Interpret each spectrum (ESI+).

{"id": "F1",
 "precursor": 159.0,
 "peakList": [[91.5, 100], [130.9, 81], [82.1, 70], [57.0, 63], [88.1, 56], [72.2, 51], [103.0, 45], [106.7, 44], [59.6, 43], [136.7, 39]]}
Ion formula probably C10H7O2+. The call may need more than this one scan. Retention 23.6 min. Collision energy 15.

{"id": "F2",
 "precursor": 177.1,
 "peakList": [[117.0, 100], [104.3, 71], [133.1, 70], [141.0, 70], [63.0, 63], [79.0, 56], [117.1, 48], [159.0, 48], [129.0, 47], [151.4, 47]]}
Ion formula probably C10H9O3+. The call may need more than this one scan. Retention 19.0 min. Collision energy 15.

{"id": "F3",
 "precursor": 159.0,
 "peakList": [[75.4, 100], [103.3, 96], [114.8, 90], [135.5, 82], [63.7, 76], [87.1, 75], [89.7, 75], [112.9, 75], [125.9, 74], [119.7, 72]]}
Ion formula probably C10H7O2+. The call may need more than this one scan. Retention 18.3 min. Collision energy 15.

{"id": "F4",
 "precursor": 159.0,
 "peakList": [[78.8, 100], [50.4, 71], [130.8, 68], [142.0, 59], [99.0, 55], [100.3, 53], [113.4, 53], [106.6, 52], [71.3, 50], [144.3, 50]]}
Ion formula probably C10H7O2+. The call may need more than this one scan. Retention 19.5 min. Collision energy 15.

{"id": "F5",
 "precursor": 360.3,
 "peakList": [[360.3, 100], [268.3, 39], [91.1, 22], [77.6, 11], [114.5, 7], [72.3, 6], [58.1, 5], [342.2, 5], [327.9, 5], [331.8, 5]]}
Ion formula probably C21H46NO3+. The call may need more than this one scan. Retention 18.0 min. Collision energy 15.

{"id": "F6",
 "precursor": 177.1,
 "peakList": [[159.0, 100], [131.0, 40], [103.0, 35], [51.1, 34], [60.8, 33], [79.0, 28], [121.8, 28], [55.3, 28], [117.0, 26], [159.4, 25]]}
Ion formula probably C10H9O3+. The call may need more than this one scan. Retention 21.9 min. Collision energy 15.

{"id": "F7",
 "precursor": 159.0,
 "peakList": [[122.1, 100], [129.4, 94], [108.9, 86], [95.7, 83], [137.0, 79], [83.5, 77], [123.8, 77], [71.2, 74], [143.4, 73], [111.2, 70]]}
Ion formula probably C10H7O2+. The call may need more than this one scan. Retention 21.2 min. Collision energy 15.

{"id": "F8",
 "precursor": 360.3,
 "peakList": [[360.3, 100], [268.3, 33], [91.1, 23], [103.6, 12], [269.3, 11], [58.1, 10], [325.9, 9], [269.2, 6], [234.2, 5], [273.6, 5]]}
Ion formula probably C21H46NO3+. The call may need more than this one scan. Retention 23.3 min. Collision energy 15.

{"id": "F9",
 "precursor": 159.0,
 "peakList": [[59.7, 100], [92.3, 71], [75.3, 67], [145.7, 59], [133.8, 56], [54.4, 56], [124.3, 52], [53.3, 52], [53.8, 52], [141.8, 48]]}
Ion formula probably C10H7O2+. The call may need more than this one scan. Retention 21.1 min. Collision energy 15.

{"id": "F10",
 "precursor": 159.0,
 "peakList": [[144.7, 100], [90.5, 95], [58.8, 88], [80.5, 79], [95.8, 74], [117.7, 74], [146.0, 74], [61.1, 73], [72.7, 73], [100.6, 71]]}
Ion formula probably C10H7O2+. The call may need more than this one scan. Retention 20.4 min. Collision energy 15.

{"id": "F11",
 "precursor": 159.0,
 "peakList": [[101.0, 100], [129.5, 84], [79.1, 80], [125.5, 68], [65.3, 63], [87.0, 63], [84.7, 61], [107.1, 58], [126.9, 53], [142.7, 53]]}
Ion formula probably C10H7O2+. The call may need more than this one scan. Retention 18.6 min. Collision energy 15.

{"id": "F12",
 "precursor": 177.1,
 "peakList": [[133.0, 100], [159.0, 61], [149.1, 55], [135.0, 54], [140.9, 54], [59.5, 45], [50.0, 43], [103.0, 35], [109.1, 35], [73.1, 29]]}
Ion formula probably C10H9O3+. The call may need more than this one scan. Retention 19.9 min. Collision energy 15.

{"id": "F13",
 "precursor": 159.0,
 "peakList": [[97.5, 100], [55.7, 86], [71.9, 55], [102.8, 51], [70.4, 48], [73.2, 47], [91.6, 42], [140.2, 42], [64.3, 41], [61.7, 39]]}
Ion formula probably C10H7O2+. The call may need more than this one scan. Retention 20.9 min. Collision energy 15.

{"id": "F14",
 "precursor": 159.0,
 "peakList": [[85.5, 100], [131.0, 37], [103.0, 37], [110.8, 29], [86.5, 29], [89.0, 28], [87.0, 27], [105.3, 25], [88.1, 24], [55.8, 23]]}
Ion formula probably C10H7O2+. The call may need more than this one scan. Retention 24.5 min. Collision energy 15.

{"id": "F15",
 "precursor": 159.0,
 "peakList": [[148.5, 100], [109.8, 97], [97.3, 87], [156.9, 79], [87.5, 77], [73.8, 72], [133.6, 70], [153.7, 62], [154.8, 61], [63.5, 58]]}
Ion formula probably C10H7O2+. The call may need more than this one scan. Retention 22.3 min. Collision energy 15.

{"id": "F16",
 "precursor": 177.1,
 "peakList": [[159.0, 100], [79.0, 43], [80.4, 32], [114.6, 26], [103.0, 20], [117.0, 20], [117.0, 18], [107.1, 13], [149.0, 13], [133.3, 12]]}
Ion formula probably C10H9O3+. The call may need more than this one scan. Retention 18.8 min. Collision energy 15.

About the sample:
Mass spectrometer: Waters SYNAPT G2-S
